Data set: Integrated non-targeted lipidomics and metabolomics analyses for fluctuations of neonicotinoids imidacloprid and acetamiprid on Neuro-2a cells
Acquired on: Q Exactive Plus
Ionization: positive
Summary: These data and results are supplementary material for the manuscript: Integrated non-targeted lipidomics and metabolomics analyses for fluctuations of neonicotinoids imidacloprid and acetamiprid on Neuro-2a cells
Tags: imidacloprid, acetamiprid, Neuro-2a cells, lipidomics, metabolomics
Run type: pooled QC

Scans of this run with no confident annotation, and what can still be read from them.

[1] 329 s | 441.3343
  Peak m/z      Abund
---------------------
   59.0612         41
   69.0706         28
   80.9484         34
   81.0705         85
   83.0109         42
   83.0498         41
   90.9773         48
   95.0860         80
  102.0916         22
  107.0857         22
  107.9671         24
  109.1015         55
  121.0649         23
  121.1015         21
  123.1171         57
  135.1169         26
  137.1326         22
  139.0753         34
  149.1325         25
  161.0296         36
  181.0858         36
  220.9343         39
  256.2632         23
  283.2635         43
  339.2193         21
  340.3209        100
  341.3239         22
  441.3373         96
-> Fragments with one fitting formula: 149.1325 C11H17+, 137.1326 C10H17+, 135.1169 C10H15+, 121.1015 C9H13+, 121.0649 C8H9O+, 109.1015 C8H13+, 107.0857 C8H11+, 102.0916 C5H12NO+, 95.0860 C7H11+, 83.0498 C5H7O+, 81.0705 C6H9+, 69.0706 C5H9+, 59.0612 C2H7N2+.

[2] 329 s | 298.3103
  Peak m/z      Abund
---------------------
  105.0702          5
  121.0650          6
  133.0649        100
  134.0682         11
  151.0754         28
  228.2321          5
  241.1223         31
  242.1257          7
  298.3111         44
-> Tentative composition C19H40NO+.

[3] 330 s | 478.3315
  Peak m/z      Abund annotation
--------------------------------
   80.9483          4
  133.0648         20   C9H9O+
  177.1275         33 C12H17O+
  178.1312          4
  241.1223        100 C16H17O2+
  242.1253         12
  297.1850         39 C20H25O2+
  298.1886          6
-> [M+NH4]+ of C31H40O3; a weak lead is Cc1cc(Cc2cc(C)cc(C(C)(C)C)c2O)c(O)c(Cc2cc(C)cc(C(C)(C)C)c2O)c1 or something close to it. Class: Benzene and substituted derivatives.
Chance of each structure for C31H40O3 [M+NH4]+: Cc1cc(Cc2cc(C)cc(C(C)(C)C)c2O)c(O)c(Cc2cc(C)cc(C(C)(C)C)c2O)c1 (28%) | Cc1cc(Cc2cc(C)c(O)c(C(C)(C)C)c2)c(O)c(Cc2cc(C)c(O)c(C(C)(C)C)c2)c1 (in silico) (6%) | something else (66%)

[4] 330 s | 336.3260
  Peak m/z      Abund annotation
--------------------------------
   57.0707         36    C4H9+
   67.0550          9    C5H7+
   69.0706         25    C5H9+
   71.0863         10   C5H11+
   74.0971        100  C4H12N+
   80.9485          8
   81.0705         28    C6H9+
   83.0861         32   C6H11+
   90.9772         49
   95.0860         39   C7H11+
   97.1016         30   C7H13+
  107.0859          8   C8H11+
  109.1015         29   C8H13+
  111.1172         11   C8H15+
  121.1015         15   C9H13+
  123.1170         18
  133.1013         11  C10H13+
  135.1169         12  C10H15+
  137.1327          8  C10H17+
  142.1227         11 C8H16NO+
  149.0240         14
  156.1384         15 C9H18NO+
  170.1541         16 C10H20NO+
  184.1697         11 C11H22NO+
  281.1538          8
  313.2051         16
  319.2995         12 C22H39O+ (NH3 lost)
  336.3264         25 precursor
-> Tentative composition C22H42NO+.

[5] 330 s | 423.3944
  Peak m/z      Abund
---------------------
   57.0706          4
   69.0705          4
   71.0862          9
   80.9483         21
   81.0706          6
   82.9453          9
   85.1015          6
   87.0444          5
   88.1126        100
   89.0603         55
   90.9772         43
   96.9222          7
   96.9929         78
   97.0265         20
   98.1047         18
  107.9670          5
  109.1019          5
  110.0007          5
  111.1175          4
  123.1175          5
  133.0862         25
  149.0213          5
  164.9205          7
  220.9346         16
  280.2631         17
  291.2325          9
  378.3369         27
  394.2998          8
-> Mass differences fit C2H7N to 378.3369. Fragments with one fitting formula: 133.0862 C6H13O3+, 109.1019 C8H13+, 89.0603 C4H9O2+, 88.1126 C5H14N+, 85.1015 C6H13+, 81.0706 C6H9+, 71.0862 C5H11+. Often a marker: 133.0862 (polyethylene glycol unit), 89.0603 (polyethylene glycol unit); isomers are possible.

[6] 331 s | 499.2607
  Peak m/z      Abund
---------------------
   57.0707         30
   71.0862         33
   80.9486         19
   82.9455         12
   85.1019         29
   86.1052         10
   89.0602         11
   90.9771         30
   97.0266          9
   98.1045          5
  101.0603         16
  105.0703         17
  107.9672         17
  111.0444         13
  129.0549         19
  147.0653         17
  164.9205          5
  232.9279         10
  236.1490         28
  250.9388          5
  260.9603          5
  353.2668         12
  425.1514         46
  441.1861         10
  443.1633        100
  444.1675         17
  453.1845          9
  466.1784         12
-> Ion formula C31H40KO3+; adduct and structure open. Another ion of the same compound would help confirm this. Much of the strong signal is not assigned to this ion.

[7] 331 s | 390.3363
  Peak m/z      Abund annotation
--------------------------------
   57.0707          7    C4H9+
   71.0863         13   C5H11+
   83.0861          6   C6H11+
   99.0810          5  C6H11O+
  100.1125         98  C6H14N+
  149.0234        100
  167.0339          8
  291.2319         26 C19H31O2+ (C6H13N lost)
  292.2640         12 C19H34NO+ (C6H10O lost)
  308.2580          4 C19H34NO2+ (C6H10 lost)
  390.3356          6 precursor
-> Tentative composition C25H44NO2+.

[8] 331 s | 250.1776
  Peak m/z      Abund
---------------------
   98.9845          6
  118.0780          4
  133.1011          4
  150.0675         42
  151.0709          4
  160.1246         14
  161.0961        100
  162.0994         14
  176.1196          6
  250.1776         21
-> Ion formula C13H25NNaO2+; adduct and structure open. Another ion of the same compound would help confirm this. Much of the strong signal is not assigned to this ion.

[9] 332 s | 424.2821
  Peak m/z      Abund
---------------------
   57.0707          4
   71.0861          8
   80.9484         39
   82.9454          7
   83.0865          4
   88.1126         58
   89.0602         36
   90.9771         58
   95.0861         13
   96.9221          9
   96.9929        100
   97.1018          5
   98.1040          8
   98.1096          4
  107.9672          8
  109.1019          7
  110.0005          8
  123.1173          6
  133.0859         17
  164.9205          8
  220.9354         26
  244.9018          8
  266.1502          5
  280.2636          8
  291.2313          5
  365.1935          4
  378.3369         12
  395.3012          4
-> Fragments with one fitting formula: 109.1019 C8H13+, 95.0861 C7H11+, 89.0602 C4H9O2+, 88.1126 C5H14N+, 71.0861 C5H11+. Often a marker: 89.0602 (polyethylene glycol unit); isomers are possible.

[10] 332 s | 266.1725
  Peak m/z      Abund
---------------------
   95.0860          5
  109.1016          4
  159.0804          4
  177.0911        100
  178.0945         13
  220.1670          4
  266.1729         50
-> Ion formula C13H25NNaO3+; adduct and structure open. Another ion of the same compound would help confirm this. Much of the strong signal is not assigned to this ion.

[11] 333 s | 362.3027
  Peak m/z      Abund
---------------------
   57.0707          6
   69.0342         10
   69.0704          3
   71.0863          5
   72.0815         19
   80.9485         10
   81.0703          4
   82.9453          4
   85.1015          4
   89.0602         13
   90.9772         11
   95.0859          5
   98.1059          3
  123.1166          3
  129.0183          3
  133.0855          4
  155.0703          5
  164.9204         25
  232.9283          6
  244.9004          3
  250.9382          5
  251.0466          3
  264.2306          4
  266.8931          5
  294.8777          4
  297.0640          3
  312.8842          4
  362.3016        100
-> Fragments with one fitting formula: 95.0859 C7H11+, 89.0602 C4H9O2+, 85.1015 C6H13+, 81.0703 C6H9+, 72.0815 C4H10N+, 71.0863 C5H11+, 69.0704 C5H9+, 69.0342 C4H5O+, 57.0707 C4H9+. Often a marker: 89.0602 (polyethylene glycol unit); isomers are possible.

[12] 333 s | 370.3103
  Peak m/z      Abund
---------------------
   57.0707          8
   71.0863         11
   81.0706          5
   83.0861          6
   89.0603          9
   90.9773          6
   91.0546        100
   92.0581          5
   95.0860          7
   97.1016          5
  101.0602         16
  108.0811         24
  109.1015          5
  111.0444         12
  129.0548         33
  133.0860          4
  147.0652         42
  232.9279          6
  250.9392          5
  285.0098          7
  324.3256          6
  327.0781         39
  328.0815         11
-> Probably FA 18:2 amide of benzylamine, C25H39NO, as [M+H]+. Much of the strong signal is not assigned to this ion.

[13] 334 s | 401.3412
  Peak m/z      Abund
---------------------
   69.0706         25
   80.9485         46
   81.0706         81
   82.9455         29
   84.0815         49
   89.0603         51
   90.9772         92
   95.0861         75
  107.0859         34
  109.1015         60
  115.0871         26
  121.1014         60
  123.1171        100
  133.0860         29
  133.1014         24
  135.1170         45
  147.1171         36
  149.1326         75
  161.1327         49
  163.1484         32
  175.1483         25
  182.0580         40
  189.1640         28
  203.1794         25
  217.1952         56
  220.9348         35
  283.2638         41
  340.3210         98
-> Fragments with one fitting formula: 163.1484 C12H19+, 161.1327 C12H17+, 149.1326 C11H17+, 147.1171 C11H15+, 135.1170 C10H15+, 133.1014 C10H13+, 121.1014 C9H13+, 115.0871 C5H11N2O+, 109.1015 C8H13+, 107.0859 C8H11+, 95.0861 C7H11+, 89.0603 C4H9O2+, 84.0815 C5H10N+, 81.0706 C6H9+, 69.0706 C5H9+. Often a marker: 89.0603 (polyethylene glycol unit), 84.0815 (lysine or pipecolate immonium); isomers are possible.

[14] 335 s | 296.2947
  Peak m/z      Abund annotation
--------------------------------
   57.0707         14    C4H9+
   69.0706         15    C5H9+
   71.0862         14   C5H11+
   80.9485         20
   81.0705         15    C6H9+
   83.0861         19   C6H11+
   85.1017         10   C6H13+
   90.9772         15
   95.0860         20   C7H11+
   96.9223         12
   97.1017         17   C7H13+
  100.0761         10 C5H10NO+
  107.9672         11
  109.1014         19   C8H13+
  111.1170         11   C8H15+
  114.0917         19 C6H12NO+
  121.1014         12   C9H13+
  123.1171          9
  128.1070         17 C7H14NO+
  133.0648         40
  135.1171         10  C10H15+
  142.1228         10 C8H16NO+
  151.0755         12
  164.9200         34
  223.1440         10
  241.1222         16
  266.8929         16
  296.2950        100 precursor
-> Ion formula C19H38NO+; adduct and structure open.

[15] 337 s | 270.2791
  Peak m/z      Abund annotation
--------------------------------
   57.0707          6    C4H9+
   67.0549          2    C5H7+
   69.0706          3    C5H9+
   71.0862          8   C5H11+
   80.9485          9
   81.0706          5    C6H9+
   82.9454          3
   83.0861          5   C6H11+
   85.0653          2   C5H9O+
   85.1016          2   C6H13+
   95.0860          9   C7H11+
   97.1016          5   C7H13+
  102.0916          2 C5H12NO+
  107.0861          2   C8H11+
  109.0764          4
  109.1015          7   C8H13+
  119.0857          2
  121.1017          2   C9H13+
  123.1172          3
  126.1028          2
  135.1170          3  C10H15+
  149.1326          3
  158.1540         14 C9H20NO+
  170.0931          3
  175.1484          4
  224.9325          2
  240.2321          2 C15H30NO+ (C2H6 lost)
  270.2792        100 precursor
-> Tentative composition C17H36NO+.

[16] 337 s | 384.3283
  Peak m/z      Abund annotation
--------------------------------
   57.0707         25    C4H9+
   69.0706         30    C5H9+
   71.0862         18   C5H11+
   81.0705         38    C6H9+
   83.0861         59   C6H11+
   85.1017         21   C6H13+
   95.0860         49   C7H11+
   97.0653         13   C6H9O+
   97.1016         59   C7H13+
  100.0762         21 C5H10NO+
  105.0702         95    C8H9+
  107.0855         13   C8H11+
  109.1015         36   C8H13+
  111.0807         13  C7H11O+
  111.1171         42   C8H15+
  114.0918         22 C6H12NO+
  121.1015         25   C9H13+
  122.0967        100  C8H12N+
  123.1171         22
  125.1326         14   C9H17+
  128.1070         17 C7H14NO+
  135.1168         36  C10H15+
  149.1324         27  C11H17+
  163.1484         14  C12H19+
  303.3048         29 C22H39+ (C4H3NO lost)
  321.3159         22
  324.3259         94
  338.3418         25
-> Tentatively the lipid FA 18:2 amide of phenethylamine (C26H41NO, [M+H]+).

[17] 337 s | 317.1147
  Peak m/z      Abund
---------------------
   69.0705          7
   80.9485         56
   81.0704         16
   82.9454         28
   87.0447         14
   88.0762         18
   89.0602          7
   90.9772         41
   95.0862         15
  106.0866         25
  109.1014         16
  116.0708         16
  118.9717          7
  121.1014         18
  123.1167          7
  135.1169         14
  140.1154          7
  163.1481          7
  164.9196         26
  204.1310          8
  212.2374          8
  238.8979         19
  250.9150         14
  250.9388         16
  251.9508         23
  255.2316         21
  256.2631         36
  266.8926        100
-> Fragments with one fitting formula: 163.1481 C12H19+, 135.1169 C10H15+, 121.1014 C9H13+, 116.0708 C5H10NO2+, 109.1014 C8H13+, 106.0866 C4H12NO2+, 95.0862 C7H11+, 89.0602 C4H9O2+, 88.0762 C4H10NO+, 87.0447 C4H7O2+, 81.0704 C6H9+, 69.0705 C5H9+.

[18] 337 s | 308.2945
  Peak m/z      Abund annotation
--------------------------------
   55.0550          5    C4H7+
   67.0550          7    C5H7+
   69.0706         14    C5H9+
   72.0451         73  C3H6NO+
   80.9485          8
   81.0705         17    C6H9+
   83.0861         16   C6H11+
   90.9771         10
   95.0859         22   C7H11+
   97.1016         14   C7H13+
  107.0857          5   C8H11+
  109.1015         17   C8H13+
  111.1171          7   C8H15+
  114.0916         26 C6H12NO+
  121.1014          5   C9H13+
  123.1170         10
  128.1071         30 C7H14NO+
  133.1012          6  C10H13+
  142.1227         24 C8H16NO+
  154.1226          6 C9H16NO+
  156.1385         15 C9H18NO+
  168.1378          7 C10H18NO+
  170.1541         13 C10H20NO+
  184.1698          6 C11H22NO+
  198.1851          6 C12H24NO+
  226.2160          5
  245.2264          5 C18H29+ (C2H9NO lost)
  308.2947        100 precursor
-> Tentatively the lipid FA 18:2 amide of dimethylamine (C20H37NO, [M+H]+).

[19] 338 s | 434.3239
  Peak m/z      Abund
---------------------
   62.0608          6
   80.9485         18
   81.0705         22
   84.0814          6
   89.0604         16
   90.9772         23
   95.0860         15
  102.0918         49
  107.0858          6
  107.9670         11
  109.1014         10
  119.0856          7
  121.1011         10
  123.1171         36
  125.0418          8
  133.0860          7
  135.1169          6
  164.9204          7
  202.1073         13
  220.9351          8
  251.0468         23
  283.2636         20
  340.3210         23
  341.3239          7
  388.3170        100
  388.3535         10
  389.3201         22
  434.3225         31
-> Fragments with one fitting formula: 135.1169 C10H15+, 121.1011 C9H13+, 119.0856 C9H11+, 109.1014 C8H13+, 107.0858 C8H11+, 102.0918 C5H12NO+, 95.0860 C7H11+, 89.0604 C4H9O2+, 84.0814 C5H10N+, 81.0705 C6H9+, 62.0608 C2H8NO+. Often a marker: 89.0604 (polyethylene glycol unit); isomers are possible.
